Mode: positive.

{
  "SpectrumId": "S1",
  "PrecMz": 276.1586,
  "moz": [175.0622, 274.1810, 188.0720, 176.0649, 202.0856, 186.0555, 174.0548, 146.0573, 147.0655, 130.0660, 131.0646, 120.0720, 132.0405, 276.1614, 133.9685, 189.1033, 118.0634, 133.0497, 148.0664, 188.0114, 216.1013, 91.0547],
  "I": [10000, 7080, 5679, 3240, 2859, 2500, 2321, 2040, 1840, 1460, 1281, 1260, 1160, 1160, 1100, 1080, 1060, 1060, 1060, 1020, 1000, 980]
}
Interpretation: Ion C16H22NO3+, likely [M+H]+ of C16H21NO3; structure open. Retention 9.3 min.

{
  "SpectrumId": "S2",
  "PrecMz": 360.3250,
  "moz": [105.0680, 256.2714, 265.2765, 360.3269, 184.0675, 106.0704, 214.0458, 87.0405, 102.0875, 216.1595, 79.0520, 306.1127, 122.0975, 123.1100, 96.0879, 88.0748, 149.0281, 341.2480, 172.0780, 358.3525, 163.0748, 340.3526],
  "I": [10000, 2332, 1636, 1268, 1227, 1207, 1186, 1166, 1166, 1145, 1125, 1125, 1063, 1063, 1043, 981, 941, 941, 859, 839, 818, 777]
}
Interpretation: Best ion formula, uncertain: C24H42NO+. Some main peaks are unassigned, so the spectrum may be mixed. Retention 9.4 min.

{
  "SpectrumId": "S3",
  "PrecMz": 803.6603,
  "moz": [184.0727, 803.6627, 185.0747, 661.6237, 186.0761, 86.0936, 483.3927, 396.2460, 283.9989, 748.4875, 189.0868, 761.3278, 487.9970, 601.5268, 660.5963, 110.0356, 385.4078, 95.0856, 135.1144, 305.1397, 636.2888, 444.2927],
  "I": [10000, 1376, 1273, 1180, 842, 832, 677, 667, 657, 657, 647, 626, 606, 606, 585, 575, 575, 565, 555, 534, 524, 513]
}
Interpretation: Best ion formula, uncertain: C45H92N2O7P+. Retention 9.5 min.
Fragment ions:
  95.0856 C7H11+
  184.0727 C5H15NO4P+
  189.0868 C7H13N2O4+
  660.5963 C42H78NO4+
  803.6627 C45H92N2O7P+ (precursor)

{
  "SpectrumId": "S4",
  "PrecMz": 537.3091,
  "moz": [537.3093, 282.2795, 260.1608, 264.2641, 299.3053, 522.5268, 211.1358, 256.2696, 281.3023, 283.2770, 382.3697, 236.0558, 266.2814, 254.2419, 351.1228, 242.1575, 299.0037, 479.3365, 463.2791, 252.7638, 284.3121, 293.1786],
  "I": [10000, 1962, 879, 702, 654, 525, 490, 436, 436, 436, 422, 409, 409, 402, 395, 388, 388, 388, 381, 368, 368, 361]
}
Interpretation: Best ion formula, uncertain: C33H42N2NaO3+. This ion alone may not settle the call. Retention 9.6 min.

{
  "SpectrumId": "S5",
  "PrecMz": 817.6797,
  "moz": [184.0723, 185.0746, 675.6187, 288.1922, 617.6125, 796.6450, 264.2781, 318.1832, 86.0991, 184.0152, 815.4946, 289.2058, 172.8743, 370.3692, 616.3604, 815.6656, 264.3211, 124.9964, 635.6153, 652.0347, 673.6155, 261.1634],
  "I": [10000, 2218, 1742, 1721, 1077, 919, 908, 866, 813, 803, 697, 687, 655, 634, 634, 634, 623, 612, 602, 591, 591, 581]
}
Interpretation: Ion C46H94N2O7P+, likely [M+NH4]+ of C46H90NO7P; structure open. Retention 9.7 min.
Fragment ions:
  184.0152 C7H7NO3P+
  184.0723 C5H15NO4P+
  370.3692 C23H48NO2+
  635.6153 C45H79O+

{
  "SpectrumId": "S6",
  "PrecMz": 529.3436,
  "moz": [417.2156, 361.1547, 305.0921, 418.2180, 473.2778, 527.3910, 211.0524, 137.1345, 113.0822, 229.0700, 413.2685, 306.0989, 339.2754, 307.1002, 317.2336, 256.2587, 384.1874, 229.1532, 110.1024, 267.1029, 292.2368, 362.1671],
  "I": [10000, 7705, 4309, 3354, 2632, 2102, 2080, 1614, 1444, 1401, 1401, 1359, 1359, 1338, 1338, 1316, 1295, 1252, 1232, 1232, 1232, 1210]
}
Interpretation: Losses from the precursor: C4H8 to 473.2778. Retention 9.7 min.

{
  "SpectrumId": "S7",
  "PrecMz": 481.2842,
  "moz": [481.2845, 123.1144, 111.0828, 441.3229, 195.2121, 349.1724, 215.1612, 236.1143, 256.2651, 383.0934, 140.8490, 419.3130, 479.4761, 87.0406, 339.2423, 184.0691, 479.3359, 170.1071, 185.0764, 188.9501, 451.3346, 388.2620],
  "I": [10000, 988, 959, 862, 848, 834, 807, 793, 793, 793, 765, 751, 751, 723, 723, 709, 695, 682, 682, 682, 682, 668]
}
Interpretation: Ion formula C28H43NaO3P+; adduct and structure open. This ion alone may not settle the call. Retention 9.8 min.

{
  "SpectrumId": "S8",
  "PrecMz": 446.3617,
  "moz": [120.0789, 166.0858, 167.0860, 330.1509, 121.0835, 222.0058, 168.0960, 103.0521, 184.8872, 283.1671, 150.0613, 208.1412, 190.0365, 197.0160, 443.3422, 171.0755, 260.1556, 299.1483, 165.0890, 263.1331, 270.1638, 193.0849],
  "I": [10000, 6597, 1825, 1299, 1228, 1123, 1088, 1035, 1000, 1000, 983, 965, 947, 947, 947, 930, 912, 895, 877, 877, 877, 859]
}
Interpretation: Ion C28H48NO3+, likely [M+H]+ of C28H47NO3; structure open. Class: Carboxylic acids and derivatives. Retention 9.8 min.
Candidates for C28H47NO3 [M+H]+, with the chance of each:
  8% 2-(nonadecanoylamino)-3-phenylpropanoic acid, CCCCCCCCCCCCCCCCCCC(=O)NC(Cc1ccccc1)C(=O)O (in silico)
  6% methyl (2S)-2-(octadecanoylamino)-3-phenylpropanoate, CCCCCCCCCCCCCCCCCC(=O)NC(Cc1ccccc1)C(=O)OC (in silico)
  86% something else
Fragment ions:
  166.0858 C9H12NO2+
  167.0860 C13H11+
  193.0849 C11H13O3+

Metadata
Study organism: Homo sapiens
Instrument: maXis
Preparation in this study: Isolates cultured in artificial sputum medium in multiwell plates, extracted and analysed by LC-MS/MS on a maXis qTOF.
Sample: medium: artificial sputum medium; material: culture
Title: CF Strains ASM Media
MassIVE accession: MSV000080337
